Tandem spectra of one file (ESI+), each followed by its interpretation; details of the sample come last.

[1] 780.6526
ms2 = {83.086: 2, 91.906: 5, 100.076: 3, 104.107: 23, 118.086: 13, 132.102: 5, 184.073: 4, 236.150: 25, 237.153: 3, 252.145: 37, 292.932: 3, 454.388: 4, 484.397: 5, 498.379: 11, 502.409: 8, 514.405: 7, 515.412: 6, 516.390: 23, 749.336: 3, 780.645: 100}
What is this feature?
Low-mass fragments fit 118.086 C5H12NO2+, 104.107 C5H14NO+, 100.076 C5H10NO+, 83.086 C6H11+. Possible markers: 104.107 (choline). Observed at 11.4 min.

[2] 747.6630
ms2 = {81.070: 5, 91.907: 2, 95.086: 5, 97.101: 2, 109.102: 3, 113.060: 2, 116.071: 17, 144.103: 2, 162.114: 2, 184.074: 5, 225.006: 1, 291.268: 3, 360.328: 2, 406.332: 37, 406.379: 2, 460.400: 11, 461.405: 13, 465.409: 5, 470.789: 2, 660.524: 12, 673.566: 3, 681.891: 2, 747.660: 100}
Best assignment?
Low-mass fragments fit 116.071 C5H10NO2+, 109.102 C8H13+, 95.086 C7H11+, 81.070 C6H9+. Observed at 11.4 min.

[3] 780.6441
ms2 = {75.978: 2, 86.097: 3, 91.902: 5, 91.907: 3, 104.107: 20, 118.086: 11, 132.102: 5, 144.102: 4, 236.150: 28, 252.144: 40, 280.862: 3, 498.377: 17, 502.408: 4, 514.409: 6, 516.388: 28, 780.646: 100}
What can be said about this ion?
Low-mass fragments fit 118.086 C5H12NO2+, 104.107 C5H14NO+, 86.097 C5H12N+. Possible markers: 104.107 (choline). Observed at 11.4 min.

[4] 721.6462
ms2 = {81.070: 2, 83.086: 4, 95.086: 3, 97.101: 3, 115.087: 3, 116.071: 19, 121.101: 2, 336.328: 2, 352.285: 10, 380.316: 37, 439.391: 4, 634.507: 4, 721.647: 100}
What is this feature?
Low-mass fragments fit 121.101 C9H13+, 116.071 C5H10NO2+, 115.087 C5H11N2O+, 97.101 C7H13+, 95.086 C7H11+, 83.086 C6H11+. Formula candidates: C44H85N2O5+ (89% of fragment height). Observed at 11.4 min.

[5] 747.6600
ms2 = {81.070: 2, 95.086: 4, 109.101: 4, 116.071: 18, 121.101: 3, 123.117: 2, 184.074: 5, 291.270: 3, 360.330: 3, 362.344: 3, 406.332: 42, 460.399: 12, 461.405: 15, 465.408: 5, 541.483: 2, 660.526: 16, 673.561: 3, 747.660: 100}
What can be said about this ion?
Low-mass fragments fit 121.101 C9H13+, 116.071 C5H10NO2+, 109.101 C8H13+, 95.086 C7H11+, 81.070 C6H9+. Observed at 11.4 min.

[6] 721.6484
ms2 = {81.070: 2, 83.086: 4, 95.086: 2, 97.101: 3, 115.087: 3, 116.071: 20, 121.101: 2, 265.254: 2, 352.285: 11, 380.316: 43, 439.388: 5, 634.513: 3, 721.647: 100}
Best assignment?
Low-mass fragments fit 121.101 C9H13+, 116.071 C5H10NO2+, 115.087 C5H11N2O+, 97.101 C7H13+, 95.086 C7H11+, 83.086 C6H11+, 81.070 C6H9+. Observed at 11.4 min.

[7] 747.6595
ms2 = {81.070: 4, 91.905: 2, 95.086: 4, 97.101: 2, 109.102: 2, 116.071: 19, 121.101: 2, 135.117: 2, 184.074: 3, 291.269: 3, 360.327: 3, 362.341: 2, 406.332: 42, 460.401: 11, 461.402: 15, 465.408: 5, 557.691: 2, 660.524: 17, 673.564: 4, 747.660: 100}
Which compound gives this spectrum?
Low-mass fragments fit 135.117 C10H15+, 121.101 C9H13+, 116.071 C5H10NO2+, 109.102 C8H13+, 95.086 C7H11+, 81.070 C6H9+. Observed at 11.4 min.

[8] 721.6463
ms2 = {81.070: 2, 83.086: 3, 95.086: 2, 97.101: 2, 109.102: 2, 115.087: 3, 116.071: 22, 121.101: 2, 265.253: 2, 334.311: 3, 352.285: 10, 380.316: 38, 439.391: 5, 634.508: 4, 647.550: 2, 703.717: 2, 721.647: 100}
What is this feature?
Low-mass fragments fit 121.101 C9H13+, 116.071 C5H10NO2+, 115.087 C5H11N2O+, 109.102 C8H13+, 97.101 C7H13+, 95.086 C7H11+, 83.086 C6H11+, 81.070 C6H9+. Observed at 11.5 min.

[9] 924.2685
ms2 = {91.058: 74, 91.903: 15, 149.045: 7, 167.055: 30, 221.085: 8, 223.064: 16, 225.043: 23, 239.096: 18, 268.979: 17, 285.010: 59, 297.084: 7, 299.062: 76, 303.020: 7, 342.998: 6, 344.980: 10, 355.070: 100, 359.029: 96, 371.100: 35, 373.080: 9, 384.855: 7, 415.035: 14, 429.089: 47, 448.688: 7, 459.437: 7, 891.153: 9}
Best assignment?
Reads as siloxane background ion. Observed at 11.5 min.

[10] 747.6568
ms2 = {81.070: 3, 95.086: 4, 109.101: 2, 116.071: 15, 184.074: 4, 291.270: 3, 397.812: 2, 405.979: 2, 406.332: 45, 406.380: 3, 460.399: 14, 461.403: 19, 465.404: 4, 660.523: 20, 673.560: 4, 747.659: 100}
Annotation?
Low-mass fragments fit 116.071 C5H10NO2+, 95.086 C7H11+, 81.070 C6H9+. Observed at 11.5 min.

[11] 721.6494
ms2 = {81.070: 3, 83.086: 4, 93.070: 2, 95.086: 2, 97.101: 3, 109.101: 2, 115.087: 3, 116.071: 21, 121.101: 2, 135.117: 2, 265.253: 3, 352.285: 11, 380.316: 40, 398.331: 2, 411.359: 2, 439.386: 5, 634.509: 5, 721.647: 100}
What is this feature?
Low-mass fragments fit 121.101 C9H13+, 116.071 C5H10NO2+, 115.087 C5H11N2O+, 97.101 C7H13+, 95.086 C7H11+, 83.086 C6H11+, 81.070 C6H9+. Observed at 11.5 min.

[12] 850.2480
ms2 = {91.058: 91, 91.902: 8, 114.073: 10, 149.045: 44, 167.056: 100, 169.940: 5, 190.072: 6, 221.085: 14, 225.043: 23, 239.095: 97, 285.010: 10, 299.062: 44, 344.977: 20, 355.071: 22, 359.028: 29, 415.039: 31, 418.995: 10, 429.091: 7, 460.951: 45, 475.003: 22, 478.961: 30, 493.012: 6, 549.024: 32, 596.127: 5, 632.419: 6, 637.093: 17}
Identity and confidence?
Reads as siloxane background ion. Observed at 11.6 min.

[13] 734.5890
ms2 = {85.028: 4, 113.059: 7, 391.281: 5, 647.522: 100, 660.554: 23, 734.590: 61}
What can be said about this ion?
Formula candidates: C42H81NNaO7+ (84% of fragment height). Observed at 11.6 min.

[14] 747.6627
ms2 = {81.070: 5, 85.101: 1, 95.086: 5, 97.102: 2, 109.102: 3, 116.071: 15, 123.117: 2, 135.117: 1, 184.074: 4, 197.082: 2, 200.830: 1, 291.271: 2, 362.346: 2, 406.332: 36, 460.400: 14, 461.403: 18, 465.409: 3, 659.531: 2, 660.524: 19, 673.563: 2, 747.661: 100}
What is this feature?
Low-mass fragments fit 116.071 C5H10NO2+, 109.102 C8H13+, 97.102 C7H13+, 95.086 C7H11+, 81.070 C6H9+. Observed at 11.6 min.

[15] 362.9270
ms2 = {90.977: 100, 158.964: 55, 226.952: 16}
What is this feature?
Reads as salt cluster ion (C5H5O10Na6+). Observed at 11.6 min.

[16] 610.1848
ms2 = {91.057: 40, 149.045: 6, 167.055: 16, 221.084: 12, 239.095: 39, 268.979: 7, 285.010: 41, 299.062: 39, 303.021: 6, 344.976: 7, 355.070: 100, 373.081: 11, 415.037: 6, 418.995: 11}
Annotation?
Reads as siloxane background ion. Observed at 11.6 min.

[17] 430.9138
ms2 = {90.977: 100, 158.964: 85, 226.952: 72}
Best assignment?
Reads as inorganic or metal-containing ion. Observed at 11.7 min.

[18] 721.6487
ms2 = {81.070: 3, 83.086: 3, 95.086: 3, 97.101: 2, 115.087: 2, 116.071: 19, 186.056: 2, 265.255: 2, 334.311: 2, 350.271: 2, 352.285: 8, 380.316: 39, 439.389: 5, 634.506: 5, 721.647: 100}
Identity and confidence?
Low-mass fragments fit 116.071 C5H10NO2+, 115.087 C5H11N2O+, 97.101 C7H13+, 95.086 C7H11+, 83.086 C6H11+, 81.070 C6H9+. Observed at 11.7 min.

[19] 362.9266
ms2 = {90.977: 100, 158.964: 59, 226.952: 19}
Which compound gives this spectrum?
Reads as inorganic or metal-containing ion. Observed at 11.7 min.

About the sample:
Instrument: Q Exactive
Run type: blank
Title: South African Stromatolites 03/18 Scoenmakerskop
